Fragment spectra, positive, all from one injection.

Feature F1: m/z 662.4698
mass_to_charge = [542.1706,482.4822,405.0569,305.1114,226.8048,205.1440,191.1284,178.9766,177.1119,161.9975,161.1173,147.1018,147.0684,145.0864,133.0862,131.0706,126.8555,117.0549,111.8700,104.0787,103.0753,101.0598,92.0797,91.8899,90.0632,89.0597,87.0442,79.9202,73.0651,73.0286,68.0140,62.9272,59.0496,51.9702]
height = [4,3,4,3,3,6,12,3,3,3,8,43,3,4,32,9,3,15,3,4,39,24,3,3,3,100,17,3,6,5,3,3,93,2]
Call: Ion formula probably C31H68NO13+. Class: Organooxygen compounds. Observed at 224 s.
Possible structures for C31H64O13 [M+NH4]+ (probability): CCCCCCOCCOCCOCCOCCOCCOCCOCCOCCOCCOCCOCCOCCOC: 0.49 | not listed: 0.51
Peaks: 205.1440 C10H21O4+ | 191.1284 C9H19O4+ | 161.1173 C8H17O3+ | 147.1018 C7H15O3+ | 145.0864 C7H13O3+ | 133.0862 C6H13O3+ | 131.0706 C6H11O3+ | 117.0549 C5H9O3+ | 103.0753 C5H11O2+ | 101.0598 C5H9O2+ | 89.0597 C4H9O2+ | 87.0442 C4H7O2+ | 73.0651 C4H9O+ | 73.0286 C3H5O2+ | 59.0496 C3H7O+

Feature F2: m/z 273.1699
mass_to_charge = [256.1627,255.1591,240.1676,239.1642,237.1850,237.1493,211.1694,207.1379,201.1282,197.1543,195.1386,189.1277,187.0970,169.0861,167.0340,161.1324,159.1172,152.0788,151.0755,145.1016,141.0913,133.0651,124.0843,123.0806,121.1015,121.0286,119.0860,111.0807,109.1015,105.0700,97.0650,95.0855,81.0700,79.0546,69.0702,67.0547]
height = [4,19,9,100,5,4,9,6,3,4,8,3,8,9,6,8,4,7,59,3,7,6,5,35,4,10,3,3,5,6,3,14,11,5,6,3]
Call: Likely formula C14H24O5 ([M+H]+, ion C14H25O5+). Observed at 224 s.

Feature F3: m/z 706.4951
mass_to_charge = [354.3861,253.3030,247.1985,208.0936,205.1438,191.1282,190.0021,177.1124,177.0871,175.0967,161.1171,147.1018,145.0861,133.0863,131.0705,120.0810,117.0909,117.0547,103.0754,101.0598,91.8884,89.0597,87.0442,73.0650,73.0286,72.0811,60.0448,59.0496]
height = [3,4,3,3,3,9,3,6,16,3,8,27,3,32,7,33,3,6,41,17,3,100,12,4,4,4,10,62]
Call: Ion formula probably C33H72NO14+. Observed at 224 s.
Peaks: 191.1282 C9H19O4+ | 177.1124 C8H17O4+ | 161.1171 C8H17O3+ | 147.1018 C7H15O3+ | 133.0863 C6H13O3+ | 131.0705 C6H11O3+ | 117.0547 C5H9O3+ | 103.0754 C5H11O2+ | 101.0598 C5H9O2+ | 89.0597 C4H9O2+ | 87.0442 C4H7O2+ | 73.0650 C4H9O+ | 73.0286 C3H5O2+ | 59.0496 C3H7O+

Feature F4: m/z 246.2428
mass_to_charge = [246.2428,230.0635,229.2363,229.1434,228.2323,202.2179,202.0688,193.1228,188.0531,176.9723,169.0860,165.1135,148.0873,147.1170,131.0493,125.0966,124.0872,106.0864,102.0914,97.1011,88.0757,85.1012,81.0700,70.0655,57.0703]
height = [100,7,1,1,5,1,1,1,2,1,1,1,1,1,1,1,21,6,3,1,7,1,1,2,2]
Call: The ion is C14H32NO2+. Observed at 224 s.

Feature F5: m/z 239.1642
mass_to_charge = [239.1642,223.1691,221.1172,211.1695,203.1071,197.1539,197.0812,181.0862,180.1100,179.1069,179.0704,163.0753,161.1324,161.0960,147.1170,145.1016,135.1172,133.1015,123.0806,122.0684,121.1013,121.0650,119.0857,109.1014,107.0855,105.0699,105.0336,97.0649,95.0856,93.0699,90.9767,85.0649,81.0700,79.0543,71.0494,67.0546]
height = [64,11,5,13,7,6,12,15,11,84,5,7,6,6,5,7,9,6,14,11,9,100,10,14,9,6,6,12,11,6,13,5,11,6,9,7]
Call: Likely formula C14H22O3 ([M+H]+, ion C14H23O3+). Observed at 225 s.
Peaks: 239.1642 C14H23O3+ (precursor) | 211.1695 C13H23O2+ (loss of CO) | 197.1539 C12H21O2+ (loss of C2H2O) | 181.0862 C10H13O3+ (loss of C4H10) | 179.1069 C11H15O2+ (loss of C3H8O) | 161.1324 C12H17+ (loss of C2H6O3) | 161.0960 C11H13O+ (loss of C3H10O2) | 147.1170 C11H15+ (loss of C3H8O3) | 145.1016 C11H13+ (loss of C3H10O3) | 135.1172 C10H15+ | 133.1015 C10H13+ | 123.0806 C8H11O+ | 121.1013 C9H13+ | 121.0650 C8H9O+ | 119.0857 C9H11+ | 109.1014 C8H13+ | 107.0855 C8H11+ | 105.0699 C8H9+ | 105.0336 C7H5O+ | 97.0649 C6H9O+ | 95.0856 C7H11+ | 93.0699 C7H9+ | 85.0649 C5H9O+ | 81.0700 C6H9+ | 79.0543 C6H7+ | 71.0494 C4H7O+ | 67.0546 C5H7+

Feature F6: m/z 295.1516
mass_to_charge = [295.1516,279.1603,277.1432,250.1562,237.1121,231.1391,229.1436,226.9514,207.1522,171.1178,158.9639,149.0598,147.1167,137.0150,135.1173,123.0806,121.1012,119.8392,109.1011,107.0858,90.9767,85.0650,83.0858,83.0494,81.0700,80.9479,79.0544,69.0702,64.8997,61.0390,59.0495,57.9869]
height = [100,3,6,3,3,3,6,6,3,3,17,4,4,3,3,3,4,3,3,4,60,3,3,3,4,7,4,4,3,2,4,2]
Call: The ion is C14H24NaO5+. This ion alone may not settle the call. Observed at 226 s.

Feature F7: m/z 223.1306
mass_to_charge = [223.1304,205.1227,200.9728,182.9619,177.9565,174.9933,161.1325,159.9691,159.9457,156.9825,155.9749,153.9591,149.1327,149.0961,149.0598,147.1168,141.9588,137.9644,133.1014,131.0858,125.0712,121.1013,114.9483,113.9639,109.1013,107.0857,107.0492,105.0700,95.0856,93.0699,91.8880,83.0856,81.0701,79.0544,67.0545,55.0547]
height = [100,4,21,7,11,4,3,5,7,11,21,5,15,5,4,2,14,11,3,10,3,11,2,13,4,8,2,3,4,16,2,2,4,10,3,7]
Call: The ion is C11H20NaO3+. This ion alone may not settle the call. Observed at 227 s.

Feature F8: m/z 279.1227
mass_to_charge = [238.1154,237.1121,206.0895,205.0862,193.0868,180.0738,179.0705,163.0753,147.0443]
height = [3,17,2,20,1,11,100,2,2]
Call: Likely formula C15H18O5 ([M+H]+, ion C15H19O5+). Observed at 228 s.
Peaks: 237.1121 C13H17O4+ (loss of C2H2O) | 205.0862 C12H13O3+ (loss of C3H6O2) | 179.0705 C10H11O3+

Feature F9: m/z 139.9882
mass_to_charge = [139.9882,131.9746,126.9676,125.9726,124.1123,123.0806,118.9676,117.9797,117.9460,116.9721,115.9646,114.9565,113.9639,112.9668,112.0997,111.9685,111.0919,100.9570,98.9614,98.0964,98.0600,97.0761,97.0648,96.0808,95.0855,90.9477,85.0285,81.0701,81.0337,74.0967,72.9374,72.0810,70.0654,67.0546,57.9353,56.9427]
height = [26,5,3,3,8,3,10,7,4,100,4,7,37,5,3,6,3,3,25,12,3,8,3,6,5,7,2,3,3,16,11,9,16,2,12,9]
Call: Reads as inorganic or metal-containing ion. Observed at 228 s.

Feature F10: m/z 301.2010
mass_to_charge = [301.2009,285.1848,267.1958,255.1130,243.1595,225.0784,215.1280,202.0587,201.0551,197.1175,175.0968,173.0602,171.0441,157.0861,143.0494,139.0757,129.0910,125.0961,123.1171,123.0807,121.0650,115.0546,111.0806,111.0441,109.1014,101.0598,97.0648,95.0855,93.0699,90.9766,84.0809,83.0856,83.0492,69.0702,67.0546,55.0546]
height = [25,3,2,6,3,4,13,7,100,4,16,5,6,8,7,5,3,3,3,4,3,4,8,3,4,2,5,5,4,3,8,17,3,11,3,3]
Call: Ion formula probably C16H29O5+. A better scan would help confirm this. Some main peaks are unassigned, so the spectrum may be mixed. Observed at 228 s.

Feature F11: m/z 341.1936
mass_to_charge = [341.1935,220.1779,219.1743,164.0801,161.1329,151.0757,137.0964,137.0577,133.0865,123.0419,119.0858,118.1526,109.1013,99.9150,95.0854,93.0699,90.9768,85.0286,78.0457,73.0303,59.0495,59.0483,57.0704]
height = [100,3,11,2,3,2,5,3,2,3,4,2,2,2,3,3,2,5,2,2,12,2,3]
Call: Likely formula C16H30O6 ([M+Na]+, ion C16H30NaO6+). A better scan would help confirm this. Observed at 229 s.
Peaks: 341.1935 C16H30NaO6+ (precursor) | 219.1743 C15H23O+ | 161.1329 C12H17+ | 151.0757 C9H11O2+ | 137.0964 C9H13O+ | 137.0577 C6H10NaO2+ | 133.0865 C6H13O3+ | 123.0419 C5H8NaO2+ | 119.0858 C9H11+ | 109.1013 C8H13+ | 95.0854 C7H11+ | 93.0699 C7H9+ | 85.0286 C4H5O2+ | 78.0457 C6H6+• | 59.0495 C3H7O+ | 59.0483 C3H7O+ | 57.0704 C4H9+

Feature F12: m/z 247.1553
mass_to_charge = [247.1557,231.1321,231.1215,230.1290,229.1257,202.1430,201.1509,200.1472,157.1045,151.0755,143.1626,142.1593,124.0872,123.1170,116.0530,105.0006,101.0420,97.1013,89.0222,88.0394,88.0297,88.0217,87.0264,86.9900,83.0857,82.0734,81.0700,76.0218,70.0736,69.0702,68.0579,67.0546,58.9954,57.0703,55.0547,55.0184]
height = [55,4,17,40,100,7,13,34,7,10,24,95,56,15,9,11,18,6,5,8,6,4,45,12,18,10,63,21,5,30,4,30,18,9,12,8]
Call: [M+H]+ of C12H23NO2S; best candidate, uncertain: 2-octyl-1,3-thiazolidine-4-carboxylic acid, CCCCCCCCC1NC(C(=O)O)CS1. The selected precursor is its M+1 isotope peak. Observed at 229 s.

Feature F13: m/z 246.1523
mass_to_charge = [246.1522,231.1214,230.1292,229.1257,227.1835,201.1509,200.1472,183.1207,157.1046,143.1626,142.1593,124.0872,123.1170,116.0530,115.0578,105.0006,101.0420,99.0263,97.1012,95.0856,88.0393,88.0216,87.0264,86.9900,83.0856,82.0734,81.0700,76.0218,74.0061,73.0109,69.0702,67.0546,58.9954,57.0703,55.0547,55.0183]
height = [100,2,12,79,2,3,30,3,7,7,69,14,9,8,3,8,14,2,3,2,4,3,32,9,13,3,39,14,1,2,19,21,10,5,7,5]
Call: [M+H]+ of C12H23NO2S, probably 2-octyl-1,3-thiazolidine-4-carboxylic acid, CCCCCCCCC1NC(C(=O)O)CS1. Class: Carboxylic acids and derivatives. Observed at 230 s.
Possible structures for C12H23NO2S [M+H]+ (probability): 2-octyl-1,3-thiazolidine-4-carboxylic acid, CCCCCCCCC1NC(C(=O)O)CS1: 0.70 | not listed: 0.30
Peaks: 246.1522 C12H24NO2S+ (precursor) | 229.1257 C12H21O2S+ (loss of NH3) | 200.1472 C11H22NS+ (loss of CH2O2) | 183.1207 C11H19S+ (loss of CH5NO2) | 157.1046 C9H17S+ (loss of C3H7NO2) | 142.1593 C9H20N+ | 123.1170 C9H15+ | 116.0530 C5H10NS+ | 105.0006 C3H5O2S+ | 101.0420 C5H9S+ | 97.1012 C7H13+ | 88.0393 C3H6NO2+ | 87.0264 C4H7S+ | 86.9900 C3H3OS+ | 83.0856 C6H11+ | 81.0700 C6H9+ | 76.0218 C2H6NS+ | 69.0702 C5H9+ | 67.0546 C5H7+ | 58.9954 C2H3S+ | 57.0703 C4H9+ (*CCCC) | 55.0547 C4H7+ | 55.0183 C3H3O+

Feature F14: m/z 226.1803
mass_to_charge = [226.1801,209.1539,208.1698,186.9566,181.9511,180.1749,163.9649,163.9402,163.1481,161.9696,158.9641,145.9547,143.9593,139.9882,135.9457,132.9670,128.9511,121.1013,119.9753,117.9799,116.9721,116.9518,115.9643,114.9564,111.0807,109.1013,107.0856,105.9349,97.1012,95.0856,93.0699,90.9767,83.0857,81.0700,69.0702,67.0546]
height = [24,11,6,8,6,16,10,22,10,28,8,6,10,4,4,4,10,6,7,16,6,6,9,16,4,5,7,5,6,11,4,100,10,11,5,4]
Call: Ion formula probably C13H24NO2+. A better scan would help confirm this. Some main peaks are unassigned, so the spectrum may be mixed. Observed at 230 s.

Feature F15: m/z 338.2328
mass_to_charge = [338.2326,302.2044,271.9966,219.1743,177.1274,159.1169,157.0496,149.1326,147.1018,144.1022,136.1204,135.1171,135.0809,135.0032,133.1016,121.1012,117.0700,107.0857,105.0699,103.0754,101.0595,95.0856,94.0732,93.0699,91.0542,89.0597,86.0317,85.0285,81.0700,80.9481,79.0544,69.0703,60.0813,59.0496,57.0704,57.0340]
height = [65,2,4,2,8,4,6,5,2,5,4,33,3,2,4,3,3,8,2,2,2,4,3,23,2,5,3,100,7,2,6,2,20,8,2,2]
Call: Likely formula C19H31NO4 ([M+H]+, ion C19H32NO4+). Observed at 230 s.
Peaks: 338.2326 C19H32NO4+ (precursor) | 177.1274 C12H17O+ | 159.1169 C12H15+ | 157.0496 C7H9O4+ | 149.1326 C11H17+ | 144.1022 C7H14NO2+ | 135.1171 C10H15+ | 107.0857 C8H11+ | 95.0856 C7H11+ | 93.0699 C7H9+ | 85.0285 C4H5O2+ | 81.0700 C6H9+ | 79.0544 C6H7+ | 60.0813 C3H10N+ | 59.0496 C3H7O+

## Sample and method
Organism or sample type: Homo sapiens
Mass spectrometer: Q Exactive
Study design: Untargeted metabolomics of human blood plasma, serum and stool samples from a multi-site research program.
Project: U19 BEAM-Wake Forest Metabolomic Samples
